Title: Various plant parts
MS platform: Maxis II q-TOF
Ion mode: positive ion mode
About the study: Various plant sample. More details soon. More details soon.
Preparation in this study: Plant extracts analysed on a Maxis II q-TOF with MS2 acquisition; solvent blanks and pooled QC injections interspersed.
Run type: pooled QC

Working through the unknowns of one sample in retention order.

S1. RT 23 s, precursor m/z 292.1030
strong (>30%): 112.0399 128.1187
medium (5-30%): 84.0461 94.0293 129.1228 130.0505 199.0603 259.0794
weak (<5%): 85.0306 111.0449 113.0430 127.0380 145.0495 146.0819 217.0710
Likely formula C11H17NO8 ([M+H]+, ion C11H18NO8+). This scan alone may not settle the call. (p = 0.91).
Fragment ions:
m/z 84.0461 C4H6NO+
m/z 94.0293 C5H4NO+
m/z 112.0399 C5H6NO2+
m/z 130.0505 C5H8NO3+
m/z 146.0819 C6H12NO3+
m/z 199.0603 C9H11O5+ (loss of C2H7NO3)

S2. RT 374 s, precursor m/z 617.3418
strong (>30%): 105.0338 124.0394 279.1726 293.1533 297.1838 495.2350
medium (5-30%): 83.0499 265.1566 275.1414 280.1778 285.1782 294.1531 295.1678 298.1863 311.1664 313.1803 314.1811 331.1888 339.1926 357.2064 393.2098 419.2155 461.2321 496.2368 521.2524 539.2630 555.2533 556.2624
Best ion formula, uncertain: C33H49N2O9+. This ion alone may not settle the call. (p = 0.88).
Fragment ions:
m/z 83.0499 C5H7O+
m/z 105.0338 C7H5O+
m/z 124.0394 C6H6NO2+
m/z 285.1782 C14H25N2O4+
m/z 293.1533 C20H21O2+
m/z 294.1531 C12H24NO7+
m/z 313.1803 C20H25O3+
m/z 357.2064 C22H29O4+
m/z 419.2155 C22H31N2O6+
m/z 461.2321 C24H33N2O7+
m/z 495.2350 C24H35N2O9+
m/z 539.2630 C31H39O8+ (loss of C2H10N2O)

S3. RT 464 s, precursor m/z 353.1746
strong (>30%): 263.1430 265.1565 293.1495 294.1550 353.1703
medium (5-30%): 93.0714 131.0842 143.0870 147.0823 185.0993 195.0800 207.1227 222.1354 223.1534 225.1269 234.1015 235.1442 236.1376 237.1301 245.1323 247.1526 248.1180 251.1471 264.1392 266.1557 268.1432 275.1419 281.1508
Low-mass fragments fit 93.0714 C7H9+. Ranked ion formulas (unconfirmed): C14H29N2O6S+, score 0.11.

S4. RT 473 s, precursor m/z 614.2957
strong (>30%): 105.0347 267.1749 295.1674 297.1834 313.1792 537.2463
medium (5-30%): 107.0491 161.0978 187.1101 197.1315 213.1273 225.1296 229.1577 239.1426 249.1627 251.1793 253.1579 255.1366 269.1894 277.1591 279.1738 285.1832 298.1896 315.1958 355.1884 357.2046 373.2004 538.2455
Likely formula C33H40O10 ([M+NH4]+, ion C33H44NO10+). Class: Prenol lipids. This scan alone may not settle the call. (p = 0.91).
Fragment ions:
m/z 105.0347 C7H5O+
m/z 107.0491 C7H7O+
m/z 187.1101 C13H15O+
m/z 197.1315 C15H17+
m/z 213.1273 C15H17O+
m/z 225.1296 C16H17O+
m/z 229.1577 C16H21O+
m/z 239.1426 C17H19O+
m/z 249.1627 C19H21+
m/z 251.1793 C19H23+
m/z 253.1579 C18H21O+
m/z 255.1366 C17H19O2+
m/z 267.1749 C19H23O+
m/z 269.1894 C19H25O+
m/z 277.1591 C20H21O+
m/z 279.1738 C20H23O+
m/z 285.1832 C19H25O2+
m/z 295.1674 C20H23O2+
m/z 297.1834 C20H25O2+
m/z 313.1792 C20H25O3+
m/z 315.1958 C20H27O3+
m/z 355.1884 C22H27O4+
m/z 357.2046 C22H29O4+
m/z 373.2004 C22H29O5+
m/z 537.2463 C31H37O8+ (loss of C2H7NO2)
m/z 538.2455 C30H36NO8+ (loss of C3H8O2)

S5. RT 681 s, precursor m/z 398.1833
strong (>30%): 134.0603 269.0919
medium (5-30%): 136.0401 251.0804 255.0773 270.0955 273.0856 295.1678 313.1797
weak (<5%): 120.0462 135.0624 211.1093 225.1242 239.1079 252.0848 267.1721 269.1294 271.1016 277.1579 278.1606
No annotation.

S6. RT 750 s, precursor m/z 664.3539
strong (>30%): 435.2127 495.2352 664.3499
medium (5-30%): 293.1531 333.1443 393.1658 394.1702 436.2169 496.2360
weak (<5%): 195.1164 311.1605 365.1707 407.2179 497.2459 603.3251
Ranked ion formulas (unconfirmed): C31H54NO14+, score 0.19.

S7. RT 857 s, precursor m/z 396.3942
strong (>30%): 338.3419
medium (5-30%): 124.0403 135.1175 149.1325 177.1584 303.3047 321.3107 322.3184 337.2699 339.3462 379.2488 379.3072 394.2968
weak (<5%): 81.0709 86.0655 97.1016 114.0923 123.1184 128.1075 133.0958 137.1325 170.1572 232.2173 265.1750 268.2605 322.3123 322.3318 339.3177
Low-mass fragments fit 135.1175 C10H15+. Ranked ion formulas (unconfirmed): C24H50N3O+, score 0.18.

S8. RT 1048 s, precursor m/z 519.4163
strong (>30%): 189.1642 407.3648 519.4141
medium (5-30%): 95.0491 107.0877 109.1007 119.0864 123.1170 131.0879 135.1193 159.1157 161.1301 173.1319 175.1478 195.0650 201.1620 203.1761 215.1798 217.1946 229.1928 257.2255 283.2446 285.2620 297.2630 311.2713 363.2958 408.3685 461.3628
Best ion formula, uncertain: C31H60KO3+. This ion alone may not settle the call. (p = 0.68).
Fragment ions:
m/z 95.0491 C6H7O+
m/z 109.1007 C8H13+
m/z 119.0864 C9H11+
m/z 123.1170 C9H15+
m/z 159.1157 C12H15+
m/z 173.1319 C13H17+
m/z 175.1478 C13H19+
m/z 189.1642 C14H21+
m/z 201.1620 C15H21+
m/z 215.1798 C16H23+
m/z 217.1946 C16H25+
m/z 229.1928 C17H25+
m/z 257.2255 C19H29+
m/z 407.3648 C25H52KO+
m/z 519.4141 C31H60KO3+ (precursor)

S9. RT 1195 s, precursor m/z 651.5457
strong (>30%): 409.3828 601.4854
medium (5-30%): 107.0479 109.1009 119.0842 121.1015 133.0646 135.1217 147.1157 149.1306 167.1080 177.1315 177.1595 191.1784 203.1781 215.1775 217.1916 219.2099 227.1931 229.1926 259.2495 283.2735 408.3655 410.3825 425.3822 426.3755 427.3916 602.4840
Low-mass fragments fit 121.1015 C9H13+. Ranked ion formulas (unconfirmed): C42H71N2O3+, score 0.12.
